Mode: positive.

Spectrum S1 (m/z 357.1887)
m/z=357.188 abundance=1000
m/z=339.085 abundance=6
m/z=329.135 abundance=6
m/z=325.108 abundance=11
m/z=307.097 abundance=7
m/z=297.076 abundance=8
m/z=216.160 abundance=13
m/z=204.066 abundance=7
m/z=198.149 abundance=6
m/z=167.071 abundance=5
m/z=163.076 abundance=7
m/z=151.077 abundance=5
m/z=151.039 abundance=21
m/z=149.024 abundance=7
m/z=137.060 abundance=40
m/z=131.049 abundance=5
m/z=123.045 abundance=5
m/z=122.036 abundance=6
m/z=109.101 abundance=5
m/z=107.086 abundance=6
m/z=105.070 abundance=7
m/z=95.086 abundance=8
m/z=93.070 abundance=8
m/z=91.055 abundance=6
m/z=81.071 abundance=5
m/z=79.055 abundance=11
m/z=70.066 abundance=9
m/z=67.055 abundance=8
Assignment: Small ions: 123.045 C7H7O2+, 109.101 C8H13+, 105.070 C8H9+, 95.086 C7H11+, 93.070 C7H9+. Collision energy 27.5.

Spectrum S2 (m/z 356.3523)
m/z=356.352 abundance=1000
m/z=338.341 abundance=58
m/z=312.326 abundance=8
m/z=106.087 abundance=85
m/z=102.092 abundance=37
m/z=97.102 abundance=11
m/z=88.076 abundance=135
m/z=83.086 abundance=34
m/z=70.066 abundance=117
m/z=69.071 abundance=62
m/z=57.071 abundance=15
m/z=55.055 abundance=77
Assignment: Losses from the precursor: H2O to 338.341. Fragments: 338.341 C22H44NO+, 106.087 C4H12NO2+, 88.076 C4H10NO+, 70.066 C4H8N+, 69.071 C5H9+, 55.055 C4H7+. Likely n-oleyldiethanolamine, CCCCCCCCC=CCCCCCCCCN(CCO)CCO or a close isomer (C22H45NO2, [M+H]+). Collision energy 27.5.
Candidates for C22H45NO2 [M+H]+, with the chance of each: 0.72 n-oleyldiethanolamine, CCCCCCCCC=CCCCCCCCCN(CCO)CCO; 0.28 other

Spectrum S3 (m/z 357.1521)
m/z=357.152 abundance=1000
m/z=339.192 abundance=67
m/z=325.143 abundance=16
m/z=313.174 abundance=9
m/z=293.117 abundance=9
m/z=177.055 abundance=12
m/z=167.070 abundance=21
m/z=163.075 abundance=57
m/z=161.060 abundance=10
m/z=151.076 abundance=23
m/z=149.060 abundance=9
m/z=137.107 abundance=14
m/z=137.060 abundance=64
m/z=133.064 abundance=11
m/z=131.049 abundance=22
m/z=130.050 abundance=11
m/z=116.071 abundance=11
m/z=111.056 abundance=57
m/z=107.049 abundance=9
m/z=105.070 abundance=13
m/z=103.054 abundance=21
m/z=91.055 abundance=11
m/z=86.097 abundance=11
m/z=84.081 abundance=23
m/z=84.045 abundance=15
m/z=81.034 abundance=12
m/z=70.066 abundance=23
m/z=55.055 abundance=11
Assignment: Small ions: 151.076 C9H11O2+, 137.107 C8H13N2+, 131.049 C9H7O+, 111.056 C5H7N2O+, 105.070 C8H9+, 103.054 C8H7+, 86.097 C5H12N+, 84.045 C4H6NO+. Often a marker: 86.097 (leucine or isoleucine immonium), 84.045 (glutamate or glutamine fragment); isomers are possible. Collision energy 27.5.

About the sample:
Study organism: Rostellularia procumbens
Mass spectrometer: Q Exactive
Project: Reference metabolome of Rostellularia procumbens, several tissues, redundant spectra removed
